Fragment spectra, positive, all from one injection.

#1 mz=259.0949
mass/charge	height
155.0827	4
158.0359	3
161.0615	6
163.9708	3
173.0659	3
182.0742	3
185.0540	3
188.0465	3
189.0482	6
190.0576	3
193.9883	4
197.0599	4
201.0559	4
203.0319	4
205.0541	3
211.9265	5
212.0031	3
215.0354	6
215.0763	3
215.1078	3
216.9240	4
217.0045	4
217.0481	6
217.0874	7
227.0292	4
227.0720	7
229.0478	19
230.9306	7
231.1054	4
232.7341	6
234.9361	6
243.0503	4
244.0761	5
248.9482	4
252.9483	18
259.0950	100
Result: Ion formula C15H15O4+; adduct and structure open. A better scan would help confirm this. Elutes at 8.6 min.

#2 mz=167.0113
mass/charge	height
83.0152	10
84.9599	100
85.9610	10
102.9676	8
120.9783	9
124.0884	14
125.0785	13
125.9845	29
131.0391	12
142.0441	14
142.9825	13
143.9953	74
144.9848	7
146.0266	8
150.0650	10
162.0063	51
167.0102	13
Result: Likely inorganic or metal-containing ion. Elutes at 8.7 min.

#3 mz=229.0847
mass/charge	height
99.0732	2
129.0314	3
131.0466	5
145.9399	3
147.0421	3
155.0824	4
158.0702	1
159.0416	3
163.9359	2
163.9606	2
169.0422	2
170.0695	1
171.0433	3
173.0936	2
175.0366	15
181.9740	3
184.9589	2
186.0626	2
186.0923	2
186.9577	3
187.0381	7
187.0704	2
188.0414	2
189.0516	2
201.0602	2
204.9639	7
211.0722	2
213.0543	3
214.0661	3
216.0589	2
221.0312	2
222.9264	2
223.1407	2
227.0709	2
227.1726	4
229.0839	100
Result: Best ion formula, uncertain: C14H13O3+. Elutes at 9.6 min.

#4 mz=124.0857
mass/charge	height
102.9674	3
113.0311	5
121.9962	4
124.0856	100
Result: Best ion formula, uncertain: C6H10N3+. A better scan would help confirm this. Elutes at 8.6 min.

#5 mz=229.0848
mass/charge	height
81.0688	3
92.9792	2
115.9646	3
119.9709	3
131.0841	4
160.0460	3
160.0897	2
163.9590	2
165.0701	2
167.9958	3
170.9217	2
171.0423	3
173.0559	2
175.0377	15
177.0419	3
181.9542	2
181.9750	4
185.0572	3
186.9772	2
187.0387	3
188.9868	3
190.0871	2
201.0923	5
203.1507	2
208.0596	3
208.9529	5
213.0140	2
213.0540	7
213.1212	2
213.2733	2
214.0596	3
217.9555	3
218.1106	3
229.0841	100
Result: Best ion formula, uncertain: C14H13O3+. Elutes at 10.1 min.

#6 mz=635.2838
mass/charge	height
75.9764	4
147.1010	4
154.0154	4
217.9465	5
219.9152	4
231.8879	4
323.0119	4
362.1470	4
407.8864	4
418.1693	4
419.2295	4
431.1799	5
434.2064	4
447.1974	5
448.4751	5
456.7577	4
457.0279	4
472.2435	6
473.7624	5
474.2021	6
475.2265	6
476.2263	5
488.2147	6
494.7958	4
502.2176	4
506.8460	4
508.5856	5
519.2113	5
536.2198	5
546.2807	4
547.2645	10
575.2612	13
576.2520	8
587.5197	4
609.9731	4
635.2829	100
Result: Ion C37H39N4O6+, likely [M+H]+ of C37H38N4O6; structure open. Class: Tetrapyrroles and derivatives. A better scan would help confirm this. Elutes at 10.4 min.
Fragment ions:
- m/z 635.2829 precursor
- m/z 575.2612 C35H35N4O4+
- m/z 547.2645 C34H35N4O3+
- m/z 502.2176 C30H32NO6+
- m/z 447.1974 C25H27N4O4+
- m/z 418.1693 C24H24N3O4+
- m/z 362.1470 C21H20N3O3+
- m/z 147.1010 C7H15O3+

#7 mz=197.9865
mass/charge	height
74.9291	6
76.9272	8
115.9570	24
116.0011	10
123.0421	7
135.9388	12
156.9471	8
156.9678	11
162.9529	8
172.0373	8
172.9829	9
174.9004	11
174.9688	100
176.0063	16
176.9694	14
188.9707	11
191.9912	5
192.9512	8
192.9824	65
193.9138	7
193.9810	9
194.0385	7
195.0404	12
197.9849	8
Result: Likely inorganic or metal-containing ion. A better scan would help confirm this. Elutes at 9.5 min.

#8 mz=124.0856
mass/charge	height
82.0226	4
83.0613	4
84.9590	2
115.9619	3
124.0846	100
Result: Likely inorganic or metal-containing ion. A better scan would help confirm this. Elutes at 10.4 min.

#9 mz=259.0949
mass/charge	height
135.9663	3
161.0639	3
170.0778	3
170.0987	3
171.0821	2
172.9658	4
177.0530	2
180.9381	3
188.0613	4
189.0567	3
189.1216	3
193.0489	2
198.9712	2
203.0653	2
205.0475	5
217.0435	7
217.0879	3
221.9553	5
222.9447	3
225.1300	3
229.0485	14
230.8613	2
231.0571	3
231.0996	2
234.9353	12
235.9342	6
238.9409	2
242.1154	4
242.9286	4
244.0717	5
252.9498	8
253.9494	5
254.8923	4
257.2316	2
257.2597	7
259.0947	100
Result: Ion formula C15H15O4+; adduct and structure open. A better scan would help confirm this. Elutes at 9.2 min.

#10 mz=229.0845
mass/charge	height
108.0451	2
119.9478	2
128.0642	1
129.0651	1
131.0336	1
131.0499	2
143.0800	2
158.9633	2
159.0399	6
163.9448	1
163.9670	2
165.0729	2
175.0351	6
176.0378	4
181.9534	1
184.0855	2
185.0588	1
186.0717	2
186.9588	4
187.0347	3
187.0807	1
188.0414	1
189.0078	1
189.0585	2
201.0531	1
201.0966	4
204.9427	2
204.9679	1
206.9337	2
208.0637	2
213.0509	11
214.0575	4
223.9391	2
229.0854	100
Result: Ion formula C14H13O3+; adduct and structure open. A better scan would help confirm this. Elutes at 9.0 min.

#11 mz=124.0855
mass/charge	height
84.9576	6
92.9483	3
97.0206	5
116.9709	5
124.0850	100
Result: Likely inorganic or metal-containing ion. A better scan would help confirm this. Elutes at 9.8 min.

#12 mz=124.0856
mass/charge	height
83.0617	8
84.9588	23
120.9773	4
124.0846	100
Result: Likely inorganic or metal-containing ion. A better scan would help confirm this. Elutes at 9.2 min.

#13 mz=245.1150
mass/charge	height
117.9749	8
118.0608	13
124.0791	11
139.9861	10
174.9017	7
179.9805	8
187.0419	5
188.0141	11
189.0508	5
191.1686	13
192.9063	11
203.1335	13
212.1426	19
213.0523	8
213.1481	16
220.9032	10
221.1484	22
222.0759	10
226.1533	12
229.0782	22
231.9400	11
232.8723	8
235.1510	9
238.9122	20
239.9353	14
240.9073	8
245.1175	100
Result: Best ion formula, uncertain: C15H17O3+. A better scan would help confirm this. Some main peaks are unassigned, so the spectrum may be mixed. Elutes at 10.2 min.

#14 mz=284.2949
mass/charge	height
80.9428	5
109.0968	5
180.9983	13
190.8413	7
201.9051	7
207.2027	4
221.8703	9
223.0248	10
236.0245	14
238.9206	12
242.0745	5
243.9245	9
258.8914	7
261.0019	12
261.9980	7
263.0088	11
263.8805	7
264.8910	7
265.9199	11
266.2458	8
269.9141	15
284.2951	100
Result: Best ion formula, uncertain: C18H38NO+. Elutes at 10.3 min.

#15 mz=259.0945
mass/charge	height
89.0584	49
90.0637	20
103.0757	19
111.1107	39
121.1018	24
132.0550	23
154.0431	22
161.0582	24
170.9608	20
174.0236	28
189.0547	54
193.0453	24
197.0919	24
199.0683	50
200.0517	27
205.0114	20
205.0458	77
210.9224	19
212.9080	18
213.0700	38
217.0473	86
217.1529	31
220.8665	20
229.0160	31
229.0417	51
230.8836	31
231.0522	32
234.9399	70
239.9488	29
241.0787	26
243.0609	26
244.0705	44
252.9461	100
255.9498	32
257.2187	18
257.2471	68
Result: Precursor loses C3H6 to 217.0473. By mass alone: 103.0757 C5H11O2+, 89.0584 C4H9O2+. Elutes at 10.1 min.

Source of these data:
Organism: Citrus sinensis
Mass spectrometer: maXis 4G
Preparation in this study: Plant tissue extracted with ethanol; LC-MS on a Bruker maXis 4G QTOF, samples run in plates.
Genotype: rootstock: Swingle
Strain: Valencia
Material: Roots
Hlb disease rating: 3
Data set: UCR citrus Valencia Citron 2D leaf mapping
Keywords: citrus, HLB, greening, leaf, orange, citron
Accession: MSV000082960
